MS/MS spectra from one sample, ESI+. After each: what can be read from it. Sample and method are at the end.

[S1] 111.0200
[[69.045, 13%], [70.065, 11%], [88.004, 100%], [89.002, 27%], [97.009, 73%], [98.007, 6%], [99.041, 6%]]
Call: Unassigned. tR 12.1 min.

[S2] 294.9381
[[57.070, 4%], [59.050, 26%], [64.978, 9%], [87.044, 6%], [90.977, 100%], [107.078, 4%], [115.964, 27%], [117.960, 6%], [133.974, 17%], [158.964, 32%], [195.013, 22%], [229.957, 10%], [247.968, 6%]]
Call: Likely inorganic or metal-containing ion. (p = 0.80). tR 11.7 min.

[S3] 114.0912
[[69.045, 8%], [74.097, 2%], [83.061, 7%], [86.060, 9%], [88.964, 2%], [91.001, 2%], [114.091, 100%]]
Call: C6H12NO+; most likely C6H11NO as [M+H]+. No structure assigned. tR 11.8 min.

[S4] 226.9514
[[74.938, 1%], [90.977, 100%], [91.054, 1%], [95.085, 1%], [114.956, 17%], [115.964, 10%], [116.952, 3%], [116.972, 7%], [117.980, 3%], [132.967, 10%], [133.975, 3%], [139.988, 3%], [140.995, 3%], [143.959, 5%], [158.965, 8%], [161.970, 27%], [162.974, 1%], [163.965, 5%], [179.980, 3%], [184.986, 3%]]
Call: Likely inorganic or metal-containing ion. (p = 0.80). tR 11.7 min.

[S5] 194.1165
[[58.066, 17%] C3H8N+, [71.923, 3%], [135.044, 48%] C8H7O2+ (C3H9N lost), [148.976, 4%], [149.060, 4%] C9H9O2+ (C2H7N lost), [194.117, 100%] C11H16NO2+ precursor]
Call: C11H16NO2+; most likely C11H15NO2 as [M+H]+. No structure assigned. (p = 0.85). tR 12.1 min.
Possible structures for C11H15NO2 [M+H]+ (probability): Butyl 4-aminobenzoate, CCCCOC(=O)c1ccc(N)cc1: 13%; none of these: 87%

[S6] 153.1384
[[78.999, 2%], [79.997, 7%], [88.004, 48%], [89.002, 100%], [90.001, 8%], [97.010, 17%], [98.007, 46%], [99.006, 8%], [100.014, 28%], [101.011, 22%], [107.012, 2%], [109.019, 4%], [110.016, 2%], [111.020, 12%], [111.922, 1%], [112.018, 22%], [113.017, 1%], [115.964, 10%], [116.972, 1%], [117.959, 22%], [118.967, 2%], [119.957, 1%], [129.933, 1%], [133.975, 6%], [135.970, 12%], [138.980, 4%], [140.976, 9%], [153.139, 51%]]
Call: Composition C9H17N2+; not identified further. This ion alone may not settle the call. Some main peaks are unassigned, so the spectrum may be mixed. tR 11.7 min.

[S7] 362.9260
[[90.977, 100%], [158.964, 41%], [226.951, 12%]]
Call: Reads as salt cluster ion (C5H5O10Na6+). (p = 0.94). tR 12.2 min.

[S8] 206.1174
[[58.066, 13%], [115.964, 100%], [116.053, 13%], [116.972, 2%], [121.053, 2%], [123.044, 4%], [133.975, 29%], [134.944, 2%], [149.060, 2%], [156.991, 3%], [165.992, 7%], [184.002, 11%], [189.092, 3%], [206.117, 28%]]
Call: Ion formula probably C12H16NO2+. The call may need more than this one scan. Some main peaks are unassigned, so the spectrum may be mixed. tR 11.8 min.

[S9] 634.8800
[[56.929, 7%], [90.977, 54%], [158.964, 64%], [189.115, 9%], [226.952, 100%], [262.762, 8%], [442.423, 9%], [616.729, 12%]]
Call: Likely inorganic or metal-containing ion. (p = 0.80). tR 11.9 min.

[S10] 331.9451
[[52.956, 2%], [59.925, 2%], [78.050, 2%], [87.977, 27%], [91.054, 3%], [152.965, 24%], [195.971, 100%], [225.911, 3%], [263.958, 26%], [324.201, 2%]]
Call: Likely inorganic or metal-containing ion. (p = 0.80). tR 12.2 min.

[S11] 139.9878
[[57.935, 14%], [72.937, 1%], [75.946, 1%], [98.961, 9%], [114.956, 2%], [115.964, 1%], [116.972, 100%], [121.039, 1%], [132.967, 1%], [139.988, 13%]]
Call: Likely inorganic or metal-containing ion. (p = 0.80). tR 11.7 min.

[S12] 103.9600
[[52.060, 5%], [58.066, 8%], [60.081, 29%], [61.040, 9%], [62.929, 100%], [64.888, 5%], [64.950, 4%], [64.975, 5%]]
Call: Unknown. tR 12.1 min.

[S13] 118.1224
[[58.066, 3%] C3H8N+ (C3H8O lost), [59.050, 19%] C3H7O+ (C3H9N lost), [59.073, 4%], [60.081, 9%] C3H10N+ (C3H6O lost), [72.045, 4%], [118.123, 100%] C6H16NO+ precursor]
Call: Tentatively 2-methylcholine, CC(O)C[N+](C)(C)C (C6H16NO, [M]+). (p = 0.66). tR 11.9 min.
Possible structures for C6H16NO [M]+ (probability): 2-methylcholine, CC(O)C[N+](C)(C)C: 66%; 3-hydroxypropyl(trimethyl)azanium, C[N+](C)(C)CCCO: 7%; none of these: 27%

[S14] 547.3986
[[51.073, 3%], [57.070, 27%] C4H9+, [71.086, 36%] C5H11+, [113.132, 7%] C8H17+, [193.013, 100%] C9H5O5+, [262.788, 5%], [305.138, 81%] C17H21O5+, [306.142, 5%], [334.843, 4%], [484.332, 4%]]
Call: C33H55O6+; most likely C33H54O6 as [M+H]+. No structure assigned. (p = 1.00). tR 11.7 min.
Possible structures for C33H54O6 [M+H]+ (probability): Tris(2-ethylhexyl)trimellitate, CCCCC(CC)COC(=O)c1ccc(C(=O)OCC(CC)CCCC)c(C(=O)OCC(CC)CCCC)c1: 30%; tris(6-methylheptyl) benzene-1,2,4-tricarboxylate, CC(C)CCCCCOC(=O)c1ccc(C(=O)OCCCCCC(C)C)c(C(=O)OCCCCCC(C)C)c1: 12%; trioctyl benzene-1,2,4-tricarboxylate, CCCCCCCCOC(=O)c1ccc(C(=O)OCCCCCCCC)c(C(=O)OCCCCCCCC)c1: 11%; tris(2-ethylhexyl) benzene-1,2,3-tricarboxylate, CCCCC(CC)COC(=O)c1cccc(C(=O)OCC(CC)CCCC)c1C(=O)OCC(CC)CCCC: 4%; tris(6-methylheptyl) benzene-1,2,3-tricarboxylate, CC(C)CCCCCOC(=O)c1cccc(C(=O)OCCCCCC(C)C)c1C(=O)OCCCCCC(C)C: 4%; none of these: 39%

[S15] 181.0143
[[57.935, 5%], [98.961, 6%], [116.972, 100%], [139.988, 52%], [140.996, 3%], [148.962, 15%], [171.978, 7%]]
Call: Likely inorganic or metal-containing ion. (p = 0.80). tR 11.8 min.

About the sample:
Acquired on: Q Exactive
Sample metadata: run type: blank
Dataset: ONR Primary - Rat - fecal
